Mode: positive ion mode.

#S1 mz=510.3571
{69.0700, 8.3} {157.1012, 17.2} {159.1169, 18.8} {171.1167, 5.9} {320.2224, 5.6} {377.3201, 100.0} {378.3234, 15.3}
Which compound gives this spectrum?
Best ion formula, uncertain: C32H48NO4+. tR 443 s.
Peak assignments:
- m/z 69.0700 C5H9+
- m/z 157.1012 C12H13+
- m/z 159.1169 C12H15+
- m/z 171.1167 C13H15+
- m/z 320.2224 C19H30NO3+
- m/z 377.3201 C28H41+

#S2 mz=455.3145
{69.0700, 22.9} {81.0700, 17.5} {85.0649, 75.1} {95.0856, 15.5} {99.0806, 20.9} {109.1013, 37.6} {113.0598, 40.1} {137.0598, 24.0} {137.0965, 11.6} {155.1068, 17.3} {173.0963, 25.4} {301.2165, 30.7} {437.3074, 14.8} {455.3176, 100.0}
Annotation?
Best ion formula, uncertain: C29H43O4+. tR 445 s.
Peak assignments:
- m/z 69.0700 C5H9+
- m/z 81.0700 C6H9+
- m/z 85.0649 C5H9O+
- m/z 95.0856 C7H11+
- m/z 99.0806 C6H11O+
- m/z 109.1013 C8H13+
- m/z 113.0598 C6H9O2+
- m/z 137.0598 C8H9O2+
- m/z 137.0965 C9H13O+
- m/z 155.1068 C9H15O2+
- m/z 173.0963 C12H13O+
- m/z 301.2165 C20H29O2+
- m/z 455.3176 precursor

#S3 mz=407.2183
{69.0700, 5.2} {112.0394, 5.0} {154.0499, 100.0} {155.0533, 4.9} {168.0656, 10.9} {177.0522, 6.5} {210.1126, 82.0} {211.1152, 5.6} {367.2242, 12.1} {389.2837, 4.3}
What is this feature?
Low-mass fragments fit 168.0656 C8H10NO3+, 154.0499 C7H8NO3+, 69.0700 C5H9+. tR 446 s.

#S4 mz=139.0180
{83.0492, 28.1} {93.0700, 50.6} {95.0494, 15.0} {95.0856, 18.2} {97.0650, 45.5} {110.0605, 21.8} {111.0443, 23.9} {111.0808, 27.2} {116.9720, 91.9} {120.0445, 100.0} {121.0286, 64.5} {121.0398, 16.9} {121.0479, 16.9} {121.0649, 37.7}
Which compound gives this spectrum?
Not annotated. tR 446 s.

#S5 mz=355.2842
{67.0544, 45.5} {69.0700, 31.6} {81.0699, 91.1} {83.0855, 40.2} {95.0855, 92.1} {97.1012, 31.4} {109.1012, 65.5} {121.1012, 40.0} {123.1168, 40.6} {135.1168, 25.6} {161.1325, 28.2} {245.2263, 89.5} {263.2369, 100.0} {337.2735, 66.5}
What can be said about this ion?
Ion C21H39O4+, likely [M+H]+ of C21H38O4; structure open. tR 449 s.
Peak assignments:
- m/z 67.0544 C5H7+
- m/z 69.0700 C5H9+
- m/z 81.0699 C6H9+
- m/z 83.0855 C6H11+
- m/z 95.0855 C7H11+
- m/z 97.1012 C7H13+
- m/z 109.1012 C8H13+
- m/z 121.1012 C9H13+
- m/z 123.1168 C9H15+
- m/z 135.1168 C10H15+
- m/z 161.1325 C12H17+
- m/z 245.2263 C18H29+
- m/z 263.2369 C18H31O+
- m/z 337.2735 C21H37O3+

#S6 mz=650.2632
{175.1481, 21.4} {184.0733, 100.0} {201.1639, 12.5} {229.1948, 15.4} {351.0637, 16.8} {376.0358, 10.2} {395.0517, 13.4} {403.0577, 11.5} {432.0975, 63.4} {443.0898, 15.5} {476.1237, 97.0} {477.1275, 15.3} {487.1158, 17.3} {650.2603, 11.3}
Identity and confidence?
No annotation. tR 449 s.

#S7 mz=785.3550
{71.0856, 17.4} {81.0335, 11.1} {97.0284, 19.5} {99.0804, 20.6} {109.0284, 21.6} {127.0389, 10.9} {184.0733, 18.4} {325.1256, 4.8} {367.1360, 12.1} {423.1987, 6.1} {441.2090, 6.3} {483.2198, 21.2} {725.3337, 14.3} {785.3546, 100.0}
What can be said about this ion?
Losses from the precursor: C2H4O2 to 725.3337. Low-mass fragments fit 127.0389 C6H7O3+, 109.0284 C6H5O2+, 99.0804 C6H11O+, 97.0284 C5H5O2+, 81.0335 C5H5O+, 71.0856 C5H11+. tR 450 s.

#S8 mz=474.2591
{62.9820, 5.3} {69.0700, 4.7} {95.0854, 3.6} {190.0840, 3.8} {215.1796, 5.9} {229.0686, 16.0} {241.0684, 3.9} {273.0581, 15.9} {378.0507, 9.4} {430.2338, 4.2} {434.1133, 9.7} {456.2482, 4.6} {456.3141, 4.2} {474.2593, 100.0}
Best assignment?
Best ion formula, uncertain: C21H42NNaO7P+. This spectrum alone may not be enough to confirm it. tR 451 s.

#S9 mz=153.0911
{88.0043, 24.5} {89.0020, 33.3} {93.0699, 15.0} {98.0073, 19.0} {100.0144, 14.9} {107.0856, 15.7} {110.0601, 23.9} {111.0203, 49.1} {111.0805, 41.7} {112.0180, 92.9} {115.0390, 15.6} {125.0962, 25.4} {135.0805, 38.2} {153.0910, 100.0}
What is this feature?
Ion formula C9H13O2+; adduct and structure open. Some main peaks are unassigned, so the spectrum may be mixed. tR 452 s.

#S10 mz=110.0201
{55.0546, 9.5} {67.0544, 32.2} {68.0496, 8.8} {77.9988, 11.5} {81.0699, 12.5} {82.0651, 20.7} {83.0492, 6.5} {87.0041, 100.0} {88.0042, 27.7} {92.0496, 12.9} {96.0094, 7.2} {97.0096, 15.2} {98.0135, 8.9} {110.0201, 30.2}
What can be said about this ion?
Likely magnesium adduct ion: MgC2H4N3O+. This scan alone may not settle the call. tR 452 s.

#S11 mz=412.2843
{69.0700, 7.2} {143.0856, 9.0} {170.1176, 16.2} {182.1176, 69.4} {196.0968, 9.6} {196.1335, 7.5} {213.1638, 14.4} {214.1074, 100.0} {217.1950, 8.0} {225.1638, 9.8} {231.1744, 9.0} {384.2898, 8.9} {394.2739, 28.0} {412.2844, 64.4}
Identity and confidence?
Ion formula C26H38NO3+; adduct and structure open. Class: Prenol lipids. tR 453 s.
Peak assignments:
- m/z 69.0700 C5H9+
- m/z 143.0856 C11H11+
- m/z 170.1176 C9H16NO2+
- m/z 182.1176 C10H16NO2+
- m/z 196.0968 C10H14NO3+
- m/z 196.1335 C11H18NO2+
- m/z 213.1638 C16H21+
- m/z 217.1950 C16H25+
- m/z 225.1638 C17H21+
- m/z 231.1744 C16H23O+
- m/z 384.2898 C25H38NO2+
- m/z 394.2739 C26H36NO2+
- m/z 412.2844 precursor

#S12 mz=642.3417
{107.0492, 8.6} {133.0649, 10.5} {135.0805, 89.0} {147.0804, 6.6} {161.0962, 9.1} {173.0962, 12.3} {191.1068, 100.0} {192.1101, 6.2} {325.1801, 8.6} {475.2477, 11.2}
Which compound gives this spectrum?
[M+NH4]+ of C39H44O7, probably CC(C)(c1ccc(OCC(O)COc2ccc(C(C)(C)c3ccc(OCC4CO4)cc3)cc2)cc1)c1ccc(OCC2CO2)cc1. Class: Benzene and substituted derivatives. tR 454 s.
Peak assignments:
- m/z 107.0492 C7H7O+
- m/z 133.0649 C9H9O+
- m/z 135.0805 C9H11O+
- m/z 147.0804 C10H11O+
- m/z 161.0962 C11H13O+
- m/z 173.0962 C12H13O+
- m/z 191.1068 C12H15O2+
- m/z 325.1801 C21H25O3+
- m/z 475.2477 C30H35O5+
Structure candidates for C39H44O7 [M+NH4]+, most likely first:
- 0.70 CC(C)(c1ccc(OCC(O)COc2ccc(C(C)(C)c3ccc(OCC4CO4)cc3)cc2)cc1)c1ccc(OCC2CO2)cc1
- 0.30 something else

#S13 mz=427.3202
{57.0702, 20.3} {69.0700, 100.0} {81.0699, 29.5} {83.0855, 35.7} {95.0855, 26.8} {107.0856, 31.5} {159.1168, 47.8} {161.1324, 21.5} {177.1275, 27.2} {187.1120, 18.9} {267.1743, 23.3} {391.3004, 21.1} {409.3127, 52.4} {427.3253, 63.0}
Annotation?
Losses from the precursor: 2 H2O to 391.3004. Low-mass fragments fit 161.1324 C12H17+, 159.1168 C12H15+, 107.0856 C8H11+, 95.0855 C7H11+, 83.0855 C6H11+, 81.0699 C6H9+, 69.0700 C5H9+, 57.0702 C4H9+. tR 455 s.

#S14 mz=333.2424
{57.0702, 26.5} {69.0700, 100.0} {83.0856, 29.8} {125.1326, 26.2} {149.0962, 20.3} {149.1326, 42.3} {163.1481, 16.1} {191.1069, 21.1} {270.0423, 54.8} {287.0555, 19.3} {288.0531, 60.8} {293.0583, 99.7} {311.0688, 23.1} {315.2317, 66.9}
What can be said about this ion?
Ion C21H33O3+, likely [M+H]+ of C21H32O3; structure open. tR 456 s.
Peak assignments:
- m/z 57.0702 C4H9+
- m/z 69.0700 C5H9+
- m/z 83.0856 C6H11+
- m/z 125.1326 C9H17+
- m/z 149.0962 C10H13O+
- m/z 149.1326 C11H17+
- m/z 163.1481 C12H19+
- m/z 191.1069 C12H15O2+
- m/z 315.2317 C21H31O2+
Structure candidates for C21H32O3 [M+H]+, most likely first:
- 0.27 Demethylincisterol A3, CC(C)C(C)C=CC(C)C1CCC2C3=CC(=O)OC3(O)CCC21C
- 0.07 Camphosterol A, CC(C=CC(C)C1CCC2C3=CC(=O)OC3CCC21C)C(C)CO
- 0.04 Fusariumin C, CCC(C)C(C)C=CC(C)C1CCC2=C(C(=O)O)C(=O)CCC21C
- 0.03 Fusosteride A, CC(C)C(C)C=CC(C)C1CCC2=C(CC(=O)O)C(=O)CCC21C
- 0.59 something else

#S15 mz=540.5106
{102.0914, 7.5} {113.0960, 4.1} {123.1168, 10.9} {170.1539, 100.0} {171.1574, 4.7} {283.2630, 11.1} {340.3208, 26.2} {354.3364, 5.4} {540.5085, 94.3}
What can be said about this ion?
Best ion formula, uncertain: C32H66N3O3+. tR 460 s.
Peak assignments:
- m/z 102.0914 C5H12NO+
- m/z 113.0960 C7H13O+
- m/z 123.1168 C9H15+
- m/z 170.1539 C10H20NO+
- m/z 283.2630 C18H35O2+
- m/z 340.3208 C21H42NO2+
- m/z 354.3364 C22H44NO2+
- m/z 540.5085 precursor

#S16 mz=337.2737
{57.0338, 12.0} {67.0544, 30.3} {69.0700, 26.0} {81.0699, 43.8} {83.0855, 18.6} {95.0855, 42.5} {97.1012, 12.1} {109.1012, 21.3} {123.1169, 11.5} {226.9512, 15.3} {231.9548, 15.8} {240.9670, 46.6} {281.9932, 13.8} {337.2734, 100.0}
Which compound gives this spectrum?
Ion formula C21H37O3+; adduct and structure open. tR 460 s.
Peak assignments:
- m/z 57.0338 C3H5O+
- m/z 67.0544 C5H7+
- m/z 69.0700 C5H9+
- m/z 81.0699 C6H9+
- m/z 83.0855 C6H11+
- m/z 95.0855 C7H11+
- m/z 97.1012 C7H13+
- m/z 109.1012 C8H13+
- m/z 123.1169 C9H15+
- m/z 337.2734 precursor

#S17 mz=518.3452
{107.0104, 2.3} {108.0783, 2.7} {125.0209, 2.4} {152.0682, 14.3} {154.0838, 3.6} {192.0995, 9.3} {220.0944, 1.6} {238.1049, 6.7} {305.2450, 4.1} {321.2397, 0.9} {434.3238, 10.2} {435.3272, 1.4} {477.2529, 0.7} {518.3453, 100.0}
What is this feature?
Ion C28H49NNaO6+, likely [M+Na]+ of C28H49NO6; structure open. tR 460 s.
Peak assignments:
- m/z 107.0104 C4H4NaO2+
- m/z 108.0783 C5H11NNa+
- m/z 125.0209 C4H6NaO3+
- m/z 152.0682 C6H11NNaO2+
- m/z 154.0838 C6H13NNaO2+
- m/z 192.0995 C9H15NNaO2+
- m/z 220.0944 C10H15NNaO3+
- m/z 238.1049 C10H17NNaO4+
- m/z 305.2450 C18H34NaO2+
- m/z 321.2397 C18H34NaO3+
- m/z 434.3238 C24H45NNaO4+
- m/z 518.3453 precursor

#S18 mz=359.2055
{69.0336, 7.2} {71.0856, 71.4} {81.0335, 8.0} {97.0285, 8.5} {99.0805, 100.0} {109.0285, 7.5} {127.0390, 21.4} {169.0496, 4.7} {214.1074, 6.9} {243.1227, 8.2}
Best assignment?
Ion formula C18H31O7+; adduct and structure open. This scan alone may not settle the call. tR 461 s.
Peak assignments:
- m/z 69.0336 C4H5O+
- m/z 71.0856 C5H11+
- m/z 81.0335 C5H5O+
- m/z 97.0285 C5H5O2+
- m/z 99.0805 C6H11O+
- m/z 109.0285 C6H5O2+
- m/z 127.0390 C6H7O3+
- m/z 169.0496 C8H9O4+
- m/z 243.1227 C12H19O5+

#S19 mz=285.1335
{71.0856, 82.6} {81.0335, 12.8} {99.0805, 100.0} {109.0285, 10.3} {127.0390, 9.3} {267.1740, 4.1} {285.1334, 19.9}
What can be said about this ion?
Best ion formula, uncertain: C14H21O6+. tR 462 s.
Peak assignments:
- m/z 71.0856 C5H11+
- m/z 81.0335 C5H5O+
- m/z 99.0805 C6H11O+
- m/z 109.0285 C6H5O2+
- m/z 127.0390 C6H7O3+
- m/z 285.1334 precursor
Structure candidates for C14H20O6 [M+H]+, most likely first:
- 0.13 CC(=O)OC1COC2C1OC1OC3(CCCCC3)OC12
- 0.87 something else

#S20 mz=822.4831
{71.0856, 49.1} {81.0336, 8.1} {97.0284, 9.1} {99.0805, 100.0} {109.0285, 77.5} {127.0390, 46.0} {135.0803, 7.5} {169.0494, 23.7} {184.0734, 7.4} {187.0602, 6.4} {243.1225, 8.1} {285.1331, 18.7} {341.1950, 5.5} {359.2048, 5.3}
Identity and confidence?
Low-mass fragments fit 135.0803 C9H11O+, 127.0390 C6H7O3+, 109.0285 C6H5O2+, 99.0805 C6H11O+, 97.0284 C5H5O2+, 81.0336 C5H5O+, 71.0856 C5H11+. tR 462 s.

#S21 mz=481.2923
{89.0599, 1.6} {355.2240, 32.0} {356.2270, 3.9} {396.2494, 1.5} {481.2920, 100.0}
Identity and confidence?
Ion C28H42NaO5+, likely [M+Na]+ of C28H42O5; structure open. Class: Prenol lipids. tR 463 s.
Peak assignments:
- m/z 355.2240 C21H32NaO3+
- m/z 481.2920 precursor
Structure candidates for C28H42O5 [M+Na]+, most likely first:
- 0.30 Chaxine B, CC(C)C(C)C=CC(C)C1CCC2C(=CC(=O)OC3(C)CCC(O)CC3=O)C(=O)CCC21C
- 0.05 CC(C)C(C)C=CC(C)C1CCC2C(=CC(=O)OC3CCC(C)(O)C(=O)C3)C(=O)CCC21C
- 0.65 something else

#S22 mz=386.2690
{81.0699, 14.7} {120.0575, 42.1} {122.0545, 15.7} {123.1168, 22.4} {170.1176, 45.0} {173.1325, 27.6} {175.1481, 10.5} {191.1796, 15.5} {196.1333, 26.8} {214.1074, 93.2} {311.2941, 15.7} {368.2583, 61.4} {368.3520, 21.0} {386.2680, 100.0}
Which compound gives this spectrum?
Ion C24H36NO3+, likely [M+H]+ of C24H35NO3; structure open. tR 463 s.
Peak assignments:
- m/z 81.0699 C6H9+
- m/z 120.0575 C8H8O+•
- m/z 123.1168 C9H15+
- m/z 170.1176 C9H16NO2+
- m/z 173.1325 C13H17+
- m/z 175.1481 C13H19+
- m/z 191.1796 C14H23+
- m/z 196.1333 C11H18NO2+
- m/z 368.2583 C24H34NO2+
- m/z 386.2680 precursor

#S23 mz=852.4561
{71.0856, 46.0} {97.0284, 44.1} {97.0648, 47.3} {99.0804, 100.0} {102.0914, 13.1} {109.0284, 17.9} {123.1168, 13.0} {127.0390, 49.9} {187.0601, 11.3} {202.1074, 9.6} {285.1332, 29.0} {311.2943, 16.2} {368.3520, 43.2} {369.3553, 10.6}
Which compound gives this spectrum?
Low-mass fragments fit 127.0390 C6H7O3+, 123.1168 C9H15+, 109.0284 C6H5O2+, 102.0914 C5H12NO+, 99.0804 C6H11O+, 97.0648 C6H9O+, 97.0284 C5H5O2+, 71.0856 C5H11+. tR 463 s.

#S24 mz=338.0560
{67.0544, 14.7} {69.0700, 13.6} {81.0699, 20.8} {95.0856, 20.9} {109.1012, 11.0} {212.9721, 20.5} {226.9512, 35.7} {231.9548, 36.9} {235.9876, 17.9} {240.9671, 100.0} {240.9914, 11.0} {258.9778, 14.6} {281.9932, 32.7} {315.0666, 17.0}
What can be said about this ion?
Likely inorganic or metal-containing ion. This scan alone may not settle the call. tR 466 s.

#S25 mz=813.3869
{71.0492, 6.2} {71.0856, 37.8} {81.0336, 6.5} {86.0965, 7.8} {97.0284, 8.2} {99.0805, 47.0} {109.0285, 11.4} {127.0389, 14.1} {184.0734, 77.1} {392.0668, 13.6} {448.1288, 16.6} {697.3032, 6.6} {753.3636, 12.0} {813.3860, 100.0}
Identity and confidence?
Low-mass fragments fit 127.0389 C6H7O3+, 109.0285 C6H5O2+, 99.0805 C6H11O+, 97.0284 C5H5O2+, 86.0965 C5H12N+, 81.0336 C5H5O+, 71.0856 C5H11+, 71.0492 C4H7O+. tR 466 s.

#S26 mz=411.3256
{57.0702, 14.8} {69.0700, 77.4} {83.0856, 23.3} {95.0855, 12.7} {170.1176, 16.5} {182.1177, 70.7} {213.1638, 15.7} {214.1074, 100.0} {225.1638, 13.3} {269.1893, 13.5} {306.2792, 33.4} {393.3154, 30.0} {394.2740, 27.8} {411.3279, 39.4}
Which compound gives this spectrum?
Ion formula C28H43O2+; adduct and structure open. This scan alone may not settle the call. tR 468 s.

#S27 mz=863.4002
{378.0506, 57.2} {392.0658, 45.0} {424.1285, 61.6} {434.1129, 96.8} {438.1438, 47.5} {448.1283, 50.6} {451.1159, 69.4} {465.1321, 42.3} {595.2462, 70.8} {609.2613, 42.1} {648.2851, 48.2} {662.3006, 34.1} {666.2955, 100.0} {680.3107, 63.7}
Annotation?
Unknown. tR 468 s.

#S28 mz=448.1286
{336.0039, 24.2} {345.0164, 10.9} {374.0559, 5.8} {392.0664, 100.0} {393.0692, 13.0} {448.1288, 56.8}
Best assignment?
Likely metal adduct ion. tR 469 s.

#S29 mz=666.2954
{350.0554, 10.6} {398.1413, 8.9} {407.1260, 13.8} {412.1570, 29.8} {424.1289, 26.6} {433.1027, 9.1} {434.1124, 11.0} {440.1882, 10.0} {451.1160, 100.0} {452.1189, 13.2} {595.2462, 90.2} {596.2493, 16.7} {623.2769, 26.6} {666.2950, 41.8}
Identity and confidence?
Not annotated. tR 470 s.

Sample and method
Sample origin: Alternaria
Instrument: Q Exactive
Sample metadata: extract: ethyl acetate; method: C18 reverse phase, positive ESI, Q Exactive; material: fungal culture extract; time: 3 weeks
Study: Chemical and Genetic Fungal Diversity
MassIVE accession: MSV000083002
